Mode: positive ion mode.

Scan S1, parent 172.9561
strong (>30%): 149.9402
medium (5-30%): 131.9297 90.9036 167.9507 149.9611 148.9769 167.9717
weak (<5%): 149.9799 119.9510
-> Likely inorganic or metal-containing ion. Elutes at 16 s.

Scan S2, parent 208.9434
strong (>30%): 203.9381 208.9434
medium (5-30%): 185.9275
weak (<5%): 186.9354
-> Likely inorganic or metal-containing ion. Elutes at 16 s.

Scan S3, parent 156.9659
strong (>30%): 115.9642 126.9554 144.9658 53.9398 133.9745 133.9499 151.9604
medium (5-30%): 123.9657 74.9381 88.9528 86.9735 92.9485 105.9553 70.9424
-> Likely inorganic or metal-containing ion. Elutes at 17 s.

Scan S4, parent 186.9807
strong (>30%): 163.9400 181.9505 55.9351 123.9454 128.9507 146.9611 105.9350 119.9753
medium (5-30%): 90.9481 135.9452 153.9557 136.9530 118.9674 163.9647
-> Likely inorganic or metal-containing ion. Elutes at 18 s.

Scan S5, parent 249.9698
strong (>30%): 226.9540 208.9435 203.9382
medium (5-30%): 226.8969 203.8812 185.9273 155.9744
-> Likely inorganic or metal-containing ion. Elutes at 19 s.

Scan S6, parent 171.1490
strong (>30%): 171.1490 [C9H19N2O+ (precursor)] 89.0714 [C3H9N2O+ (loss of C6H10)] 72.0450 [C3H6NO+ (loss of C6H13N)]
medium (5-30%): 83.0860 [C6H11+ (loss of C3H8N2O)] 147.9449 111.0443 153.0907 55.0550 [C4H7+] 69.0705 [C5H9+] 107.0857 [C8H11+ (loss of CH8N2O)] 111.0807 [C7H11O+ (loss of C2H8N2)] 125.0963 [C8H13O+ (loss of CH6N2)] 93.0703 [C7H9+ (loss of C2H10N2O)]
weak (<5%): 97.0652 [C6H9O+ (loss of C3H10N2)]
-> Likely formula C9H18N2O ([M+H]+, ion C9H19N2O+). This scan alone may not settle the call. Elutes at 20 s.

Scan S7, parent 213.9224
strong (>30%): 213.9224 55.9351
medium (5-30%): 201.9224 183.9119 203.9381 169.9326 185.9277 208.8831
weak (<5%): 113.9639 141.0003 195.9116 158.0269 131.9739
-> Likely inorganic or metal-containing ion. Elutes at 20 s.

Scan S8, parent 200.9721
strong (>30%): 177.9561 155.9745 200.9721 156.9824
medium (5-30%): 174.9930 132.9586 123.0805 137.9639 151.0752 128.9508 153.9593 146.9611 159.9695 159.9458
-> Likely inorganic or metal-containing ion. Elutes at 21 s.

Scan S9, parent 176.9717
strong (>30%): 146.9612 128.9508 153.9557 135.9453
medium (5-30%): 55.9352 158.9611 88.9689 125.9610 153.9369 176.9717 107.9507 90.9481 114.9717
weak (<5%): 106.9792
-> Likely inorganic or metal-containing ion. Elutes at 23 s.

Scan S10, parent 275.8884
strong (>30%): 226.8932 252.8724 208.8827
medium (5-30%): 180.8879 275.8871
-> Likely inorganic or metal-containing ion. Elutes at 23 s.

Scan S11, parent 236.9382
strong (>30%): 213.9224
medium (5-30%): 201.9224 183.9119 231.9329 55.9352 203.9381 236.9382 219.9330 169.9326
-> Likely inorganic or metal-containing ion. Elutes at 24 s.

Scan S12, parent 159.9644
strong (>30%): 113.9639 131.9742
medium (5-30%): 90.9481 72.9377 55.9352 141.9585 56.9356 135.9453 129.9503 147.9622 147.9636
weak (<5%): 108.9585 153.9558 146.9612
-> Likely inorganic or metal-containing ion. Elutes at 25 s.

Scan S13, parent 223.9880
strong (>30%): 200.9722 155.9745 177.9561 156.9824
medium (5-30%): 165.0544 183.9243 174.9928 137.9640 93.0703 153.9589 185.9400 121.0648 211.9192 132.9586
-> Likely inorganic or metal-containing ion. Elutes at 26 s.

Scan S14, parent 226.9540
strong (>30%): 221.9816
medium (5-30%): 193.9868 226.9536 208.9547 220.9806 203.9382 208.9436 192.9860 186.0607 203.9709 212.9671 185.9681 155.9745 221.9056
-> Likely inorganic or metal-containing ion. Elutes at 28 s.

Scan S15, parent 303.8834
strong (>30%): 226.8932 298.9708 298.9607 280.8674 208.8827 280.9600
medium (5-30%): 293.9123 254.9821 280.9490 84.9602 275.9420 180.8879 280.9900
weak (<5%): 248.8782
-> Likely inorganic or metal-containing ion. Elutes at 28 s.

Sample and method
Source given for the study: environmental samples
MS platform: QExactive+
Study design: Interlaboratory ring trial of non-targeted LC-MS/MS of dissolved organic matter (DOM). Seawater DOM extract was mixed with different amounts of Synechococcus algal extract and spiked with standards, and this data set comes from one laboratory. The design supports comparing sample types with differing algal extract proportions.
Run details: treatment: marine DOM only; material: seawater DOM extract (SPE PPL) mixed with algal extract
Data set: DOM LCMS Interlab Ring Trial - Lab 9
Accession: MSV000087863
